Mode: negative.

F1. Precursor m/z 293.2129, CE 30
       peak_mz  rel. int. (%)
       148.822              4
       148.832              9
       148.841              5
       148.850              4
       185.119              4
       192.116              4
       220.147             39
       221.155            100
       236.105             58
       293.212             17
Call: C18H29O3-; most likely C18H30O3 as [M-H]-. No structure assigned. Class: Fatty Acyls. A better scan would help confirm this. Confidence 0.93. The spectrum may be mixed. Retention 2.6 min.
Fragment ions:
- m/z 293.212 C18H29O3- precursor
- m/z 221.155 C14H21O2- (loss of C4H8O)
- m/z 220.147 C14H20O2-•
- m/z 185.119 C10H17O3-

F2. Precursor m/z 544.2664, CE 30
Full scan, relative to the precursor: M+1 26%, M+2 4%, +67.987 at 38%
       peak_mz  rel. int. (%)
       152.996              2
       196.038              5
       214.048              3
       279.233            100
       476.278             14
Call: Probably LPE 18:2, C23H44NO7P, as [M-H+HCOONa]-. This ion alone may not settle the call. Confidence 0.87. Retention 2.7 min.
Fragment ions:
- m/z 279.233 C18H31O2-

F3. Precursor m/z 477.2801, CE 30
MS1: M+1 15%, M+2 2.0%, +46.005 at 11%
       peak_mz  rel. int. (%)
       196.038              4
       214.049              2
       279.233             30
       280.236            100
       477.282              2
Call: Ion formula C23H43NO7P-; adduct and structure open. What was isolated is the M+1 isotope of that ion. Retention 2.7 min.

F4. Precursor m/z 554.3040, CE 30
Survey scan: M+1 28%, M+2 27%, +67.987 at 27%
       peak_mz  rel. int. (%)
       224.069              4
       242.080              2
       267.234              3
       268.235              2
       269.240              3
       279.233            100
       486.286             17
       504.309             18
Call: Tentatively the lipid LPC 18:2 (C26H50NO7P, [M+Cl]-). A better scan would help confirm this. Confidence 0.66. Retention 2.7 min.
Fragment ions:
- m/z 279.233 C18H31O2-

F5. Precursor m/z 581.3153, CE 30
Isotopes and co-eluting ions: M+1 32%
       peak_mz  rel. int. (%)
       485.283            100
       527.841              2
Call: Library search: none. No confident formula. Retention 2.7 min.

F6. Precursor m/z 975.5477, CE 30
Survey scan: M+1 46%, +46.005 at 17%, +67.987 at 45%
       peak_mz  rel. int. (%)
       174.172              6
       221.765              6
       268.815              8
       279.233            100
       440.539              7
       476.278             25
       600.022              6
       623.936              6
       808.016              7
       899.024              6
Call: Tentative composition C46H86N2NaO14P2-. This ion alone may not settle the call. Confidence 0.82. Retention 2.7 min.
Fragment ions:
- m/z 279.233 C18H31O2-

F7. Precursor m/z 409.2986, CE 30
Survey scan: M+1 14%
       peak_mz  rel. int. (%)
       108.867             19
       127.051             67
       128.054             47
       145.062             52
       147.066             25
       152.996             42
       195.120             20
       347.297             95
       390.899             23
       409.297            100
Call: Tentative composition C23H39N2O4-. What was isolated is the M+2 isotope of that ion. Retention 2.7 min.

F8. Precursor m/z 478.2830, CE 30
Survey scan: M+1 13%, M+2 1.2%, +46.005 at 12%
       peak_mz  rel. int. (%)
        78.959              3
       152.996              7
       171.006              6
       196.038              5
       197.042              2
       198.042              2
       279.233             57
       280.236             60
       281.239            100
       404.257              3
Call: Tentatively the lipid LPE 18:2 (C23H44NO7P, [M-H]-). What was isolated is the M+2 isotope of that ion. Confidence 0.62. Retention 2.7 min.

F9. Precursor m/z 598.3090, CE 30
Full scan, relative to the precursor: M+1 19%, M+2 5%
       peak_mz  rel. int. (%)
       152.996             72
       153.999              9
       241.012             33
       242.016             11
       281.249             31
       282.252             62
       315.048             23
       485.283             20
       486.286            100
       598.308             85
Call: Ion formula C27H50O12P-; adduct and structure open. Class: Glycerophospholipids. What was isolated is the M+1 isotope of that ion. Confidence 0.98. Retention 2.7 min.

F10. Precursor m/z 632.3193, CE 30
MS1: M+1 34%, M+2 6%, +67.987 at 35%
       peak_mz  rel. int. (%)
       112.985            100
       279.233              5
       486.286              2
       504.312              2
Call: Tentative composition C28H52NNaO11P-. This ion alone may not settle the call. Confidence 0.74. Retention 2.7 min.
Fragment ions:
- m/z 279.233 C18H31O2-
- m/z 112.985 C2H2NaO4-

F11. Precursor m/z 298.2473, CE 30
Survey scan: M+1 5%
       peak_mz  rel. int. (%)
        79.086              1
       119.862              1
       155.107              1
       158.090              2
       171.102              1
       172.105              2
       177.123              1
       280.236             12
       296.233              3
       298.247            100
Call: Ion formula C18H33O3-; adduct and structure open. What was isolated is the M+1 isotope of that ion. Retention 2.7 min.

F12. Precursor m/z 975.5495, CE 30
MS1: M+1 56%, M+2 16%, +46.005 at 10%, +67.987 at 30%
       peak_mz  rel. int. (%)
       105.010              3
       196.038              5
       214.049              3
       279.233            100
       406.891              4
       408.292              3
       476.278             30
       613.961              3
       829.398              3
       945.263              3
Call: Tentative composition C46H86N2NaO14P2-. This ion alone may not settle the call. Confidence 0.80. Retention 2.6 min.
Fragment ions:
- m/z 279.233 C18H31O2-

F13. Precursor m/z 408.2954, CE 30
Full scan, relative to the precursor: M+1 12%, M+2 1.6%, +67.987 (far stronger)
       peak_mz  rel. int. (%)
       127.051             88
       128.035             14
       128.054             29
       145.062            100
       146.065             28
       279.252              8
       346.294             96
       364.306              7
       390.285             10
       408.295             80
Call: Probably FA 18:2 amide of glutamine, C23H40N2O4, as [M-H]-. What was isolated is the M+1 isotope of that ion. Confidence 0.85. Retention 2.7 min.

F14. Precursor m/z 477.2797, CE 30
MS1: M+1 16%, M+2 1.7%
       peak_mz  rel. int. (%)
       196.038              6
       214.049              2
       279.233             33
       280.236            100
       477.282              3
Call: Ion formula C23H43NO7P-; adduct and structure open. What was isolated is the M+1 isotope of that ion. Retention 2.6 min.

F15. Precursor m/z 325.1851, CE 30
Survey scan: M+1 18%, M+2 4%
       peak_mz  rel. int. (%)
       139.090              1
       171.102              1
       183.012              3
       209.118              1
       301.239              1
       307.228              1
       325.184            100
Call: Tentatively Dodecylbenzenesulfonic acid, CCCCCCCCCCCCc1ccc(S(=O)(=O)O)cc1 or a related isomer (C18H30O3S, [M-H]-). Class: Benzene and substituted derivatives. A better scan would help confirm this. Confidence 0.57. Retention 2.6 min.
Fragment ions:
- m/z 325.184 C18H29O3S- precursor
- m/z 209.118 C12H17O3-
- m/z 183.012 C8H7O3S-
- m/z 171.102 C9H15O3-
Chance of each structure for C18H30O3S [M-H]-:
- Dodecylbenzenesulfonic acid, CCCCCCCCCCCCc1ccc(S(=O)(=O)O)cc1: 57%
- 4-dodecan-3-ylbenzenesulfonic acid, CCCCCCCCCC(CC)c1ccc(S(=O)(=O)O)cc1: 4%
- not listed: 39%

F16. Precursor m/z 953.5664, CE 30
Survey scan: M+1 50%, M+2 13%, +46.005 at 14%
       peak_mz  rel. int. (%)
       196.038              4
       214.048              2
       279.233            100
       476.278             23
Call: Tentative composition C46H87N2O14P2-. Class: Glycerophospholipids. Confidence 0.84. Retention 2.7 min.
Fragment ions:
- m/z 279.233 C18H31O2-
- m/z 196.038 C5H11NO5P-

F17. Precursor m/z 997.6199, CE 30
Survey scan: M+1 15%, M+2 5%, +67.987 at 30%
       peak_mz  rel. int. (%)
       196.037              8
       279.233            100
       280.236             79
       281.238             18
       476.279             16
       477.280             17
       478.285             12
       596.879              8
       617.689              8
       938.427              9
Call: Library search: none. No confident formula. Retention 2.7 min.

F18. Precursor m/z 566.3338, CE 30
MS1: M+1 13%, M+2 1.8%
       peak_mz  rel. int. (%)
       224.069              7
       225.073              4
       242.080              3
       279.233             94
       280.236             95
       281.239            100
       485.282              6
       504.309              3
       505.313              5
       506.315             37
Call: Probably LPC 18:2, C26H50NO7P, as [M+HCOO]-. What was isolated is the M+2 isotope of that ion. Confidence 0.83. Retention 2.7 min.

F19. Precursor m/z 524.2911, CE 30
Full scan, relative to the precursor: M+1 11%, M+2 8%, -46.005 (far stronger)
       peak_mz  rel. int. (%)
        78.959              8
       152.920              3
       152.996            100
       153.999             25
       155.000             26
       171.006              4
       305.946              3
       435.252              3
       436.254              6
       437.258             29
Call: Ion formula C24H45NO9P-; adduct and structure open. Class: Glycerophospholipids. What was isolated is the M+2 isotope of that ion. Confidence 0.98. Retention 2.6 min.

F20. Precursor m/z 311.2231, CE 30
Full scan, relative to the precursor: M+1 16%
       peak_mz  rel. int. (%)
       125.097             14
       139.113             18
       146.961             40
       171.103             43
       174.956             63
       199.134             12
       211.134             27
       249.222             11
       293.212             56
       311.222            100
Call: Tentative composition C18H31O4-. Possibly formed in the source. Confidence 0.67. Retention 2.7 min.
Fragment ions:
- m/z 311.222 C18H31O4- precursor
- m/z 293.212 C18H29O3- (loss of H2O)
- m/z 249.222 C17H29O- (loss of CH2O3)
- m/z 211.134 C12H19O3-
- m/z 199.134 C11H19O3-
- m/z 171.103 C9H15O3-
- m/z 139.113 C9H15O-
- m/z 125.097 C8H13O-

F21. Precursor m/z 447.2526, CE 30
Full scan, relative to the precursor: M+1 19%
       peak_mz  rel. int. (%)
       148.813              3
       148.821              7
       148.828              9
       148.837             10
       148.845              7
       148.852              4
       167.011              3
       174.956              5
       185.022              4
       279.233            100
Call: Tentative composition C22H40O7P-. Confidence 0.65. Retention 2.7 min.
Fragment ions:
- m/z 279.233 C18H31O2-
Chance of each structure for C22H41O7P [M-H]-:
- CCCCCC=CCC=CCCCCCCCC(=O)OCC(O)COP(=O)(O)OC: 27%
- CCCCCC=CCC=CCCCCCCCC(=O)OCC(COP(=O)(O)O)OC (in silico): 4%
- CCCCCC=CCC=CCCCCCCCC(=O)OC(COC)COP(=O)(O)O (in silico): 3%
- not listed: 66%

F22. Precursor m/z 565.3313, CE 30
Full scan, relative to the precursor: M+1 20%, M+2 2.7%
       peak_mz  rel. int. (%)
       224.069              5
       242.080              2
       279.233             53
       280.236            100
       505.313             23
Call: Ion formula C27H51NO9P-; adduct and structure open. What was isolated is the M+1 isotope of that ion. Retention 2.7 min.

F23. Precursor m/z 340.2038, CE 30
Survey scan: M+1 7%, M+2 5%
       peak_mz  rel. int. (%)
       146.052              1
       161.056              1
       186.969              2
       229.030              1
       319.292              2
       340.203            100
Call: Tentative composition C19H31O3S-. What was isolated is the M+1 isotope of that ion. Retention 2.7 min.

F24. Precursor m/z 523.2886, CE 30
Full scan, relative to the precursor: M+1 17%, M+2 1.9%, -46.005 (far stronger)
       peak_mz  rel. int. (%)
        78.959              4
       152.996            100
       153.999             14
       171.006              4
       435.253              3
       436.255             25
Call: Ion formula C24H45NO9P-; adduct and structure open. Class: Glycerophospholipids. What was isolated is the M+1 isotope of that ion. Confidence 0.98. Retention 2.6 min.

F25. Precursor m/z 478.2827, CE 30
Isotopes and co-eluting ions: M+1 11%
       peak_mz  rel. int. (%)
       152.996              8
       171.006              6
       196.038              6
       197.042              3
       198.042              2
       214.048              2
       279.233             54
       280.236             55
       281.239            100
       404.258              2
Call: Tentatively the lipid LPE 18:2 (C23H44NO7P, [M-H]-). What was isolated is the M+2 isotope of that ion. Confidence 0.67. Retention 2.6 min.

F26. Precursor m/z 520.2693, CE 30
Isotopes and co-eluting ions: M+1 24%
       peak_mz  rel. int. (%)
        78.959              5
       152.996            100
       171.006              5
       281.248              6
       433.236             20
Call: Tentatively the lipid LPS 18:2 (C24H44NO9P, [M-H]-). Confidence 0.52. Retention 2.7 min.
Fragment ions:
- m/z 433.236 C21H38O7P- (loss of C3H5NO2)
- m/z 281.248 C18H33O2-
- m/z 171.006 C3H8O6P-
- m/z 152.996 C3H6O5P-
- m/z 78.959 O3P-

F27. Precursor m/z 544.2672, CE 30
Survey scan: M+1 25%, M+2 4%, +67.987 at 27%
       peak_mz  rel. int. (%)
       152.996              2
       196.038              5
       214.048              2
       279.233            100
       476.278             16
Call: Probably LPE 18:2, C23H44NO7P, as [M-H+HCOONa]-. This ion alone may not settle the call. Confidence 0.81. Retention 2.6 min.
Fragment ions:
- m/z 279.233 C18H31O2-

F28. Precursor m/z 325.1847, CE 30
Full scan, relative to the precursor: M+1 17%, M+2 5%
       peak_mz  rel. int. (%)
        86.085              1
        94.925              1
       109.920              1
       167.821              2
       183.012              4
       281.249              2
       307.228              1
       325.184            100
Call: Ion formula C18H29O3S-; adduct and structure open. A better scan would help confirm this. Retention 2.7 min.

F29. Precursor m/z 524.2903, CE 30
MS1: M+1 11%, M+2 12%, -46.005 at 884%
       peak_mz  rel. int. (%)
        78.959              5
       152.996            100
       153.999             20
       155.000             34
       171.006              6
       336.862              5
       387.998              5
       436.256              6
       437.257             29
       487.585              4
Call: Ion formula C24H45NO9P-; adduct and structure open. Class: Glycerophospholipids. What was isolated is the M+2 isotope of that ion. Confidence 0.98. Retention 2.7 min.

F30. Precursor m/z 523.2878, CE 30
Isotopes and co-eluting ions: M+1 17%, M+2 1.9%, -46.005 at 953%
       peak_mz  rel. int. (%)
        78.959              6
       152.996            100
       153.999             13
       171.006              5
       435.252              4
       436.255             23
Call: Ion formula C24H45NO9P-; adduct and structure open. Class: Glycerophospholipids. What was isolated is the M+1 isotope of that ion. Confidence 0.98. Retention 2.7 min.

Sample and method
Source: Helicoverpa armigera
Instrument: Thermo Fusion Tribrid Orbitrap
Preparation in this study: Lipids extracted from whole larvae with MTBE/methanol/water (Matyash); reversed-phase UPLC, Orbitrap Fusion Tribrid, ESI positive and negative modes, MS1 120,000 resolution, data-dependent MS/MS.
Treatment: artificial diet (control)
Method: negative mode
Material: whole larvae
Time: late response (48 h)
Medium: artificial diet
Study: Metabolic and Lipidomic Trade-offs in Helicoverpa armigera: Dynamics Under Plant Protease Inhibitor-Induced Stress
